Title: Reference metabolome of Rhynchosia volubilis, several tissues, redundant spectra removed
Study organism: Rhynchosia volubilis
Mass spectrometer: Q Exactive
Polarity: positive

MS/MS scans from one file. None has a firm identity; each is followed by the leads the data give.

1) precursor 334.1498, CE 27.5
172.0970 ... 100 C8H14NO3+ (loss of C6H10O5),
154.0864 ... 73 C8H12NO2+ (loss of C6H12O6),
126.0916 ... 51 C7H12NO+,
155.0704 ... 48 C8H11O3+ (loss of C6H13NO5),
127.0757 ... 22 C7H11O2+,
109.0653 ... 21 C7H9O+,
81.0707 ... 21 C6H9+,
85.0292 ... 17 C4H5O2+,
83.0864 ... 8 C6H11+,
132.0117 ... 8
-> C14H24NO8+; most likely C14H23NO8 as [M+H]+. No structure assigned.

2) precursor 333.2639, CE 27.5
129.0549 ... 100 C6H9O3+,
98.9847 ... 84,
81.0706 ... 73 C6H9+,
79.0550 ... 69 C6H7+,
121.1016 ... 68 C9H13+,
219.2106 ... 67 C16H27+ (loss of C2H10O5),
93.0705 ... 62 C7H9+,
95.0862 ... 54 C7H11+,
67.0551 ... 53 C5H7+,
237.2216 ... 49 C16H29O+ (loss of C2H8O4)
-> C18H37O5+; most likely C18H36O5 as [M+H]+. No structure assigned.

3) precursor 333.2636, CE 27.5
98.9848 ... 100,
297.2418 ... 33,
237.2216 ... 28 C16H29O+ (loss of C2H8O4),
81.0705 ... 26 C6H9+,
121.1015 ... 24 C9H13+,
95.0862 ... 23 C7H11+,
67.0550 ... 21 C5H7+,
79.0549 ... 21 C6H7+,
57.0708 ... 20 C4H9+,
55.0550 ... 20 C4H7+
-> C18H37O5+; most likely C18H36O5 as [M+H]+. No structure assigned.

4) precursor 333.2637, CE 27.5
129.0550 ... 100 C6H9O3+,
219.2108 ... 78 C16H27+ (loss of C2H10O5),
121.1015 ... 73 C9H13+,
81.0706 ... 63 C6H9+,
79.0550 ... 60 C6H7+,
237.2216 ... 60 C16H29O+ (loss of C2H8O4),
93.0706 ... 58 C7H9+,
67.0552 ... 55 C5H7+,
95.0862 ... 55 C7H11+,
111.0445 ... 52 C6H7O2+
-> C18H37O5+; most likely C18H36O5 as [M+H]+. No structure assigned.

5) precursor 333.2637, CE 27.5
129.0551 ... 100 C6H9O3+,
81.0706 ... 86 C6H9+,
219.2112 ... 71 C16H27+ (loss of C2H10O5),
98.9846 ... 70,
95.0862 ... 69 C7H11+,
111.0445 ... 65 C6H7O2+,
79.0549 ... 64 C6H7+,
93.0707 ... 63 C7H9+,
237.2215 ... 63 C16H29O+ (loss of C2H8O4),
121.1015 ... 62 C9H13+
-> C18H37O5+; most likely C18H36O5 as [M+H]+. No structure assigned.

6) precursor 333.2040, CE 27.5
333.2039 ... 100 precursor,
98.9848 ... 9,
67.0551 ... 2 C5H7+,
235.1293 ... 2,
121.1018 ... 2 C9H13+,
81.0704 ... 1 C6H9+,
93.0703 ... 1 C7H9+,
213.0553 ... 1,
105.0699 ... 1 C8H9+,
79.0550 ... 1 C6H7+
-> Tentative composition C18H30NaO4+.

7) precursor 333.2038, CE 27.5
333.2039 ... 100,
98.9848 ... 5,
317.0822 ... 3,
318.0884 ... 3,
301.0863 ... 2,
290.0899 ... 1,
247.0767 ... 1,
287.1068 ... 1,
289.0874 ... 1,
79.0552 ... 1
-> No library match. Formula: undetermined.

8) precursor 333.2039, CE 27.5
333.2039 ... 100 precursor,
98.9848 ... 15,
67.0551 ... 2 C5H7+,
195.0995 ... 2 C9H16NaO3+ (loss of C9H14O),
315.1824 ... 2,
287.1183 ... 2,
105.0707 ... 1 C8H9+,
79.0551 ... 1 C6H7+,
231.1093 ... 1,
56.9656 ... 1
-> C18H30NaO4+; most likely C18H30O4 as [M+Na]+. No structure assigned.
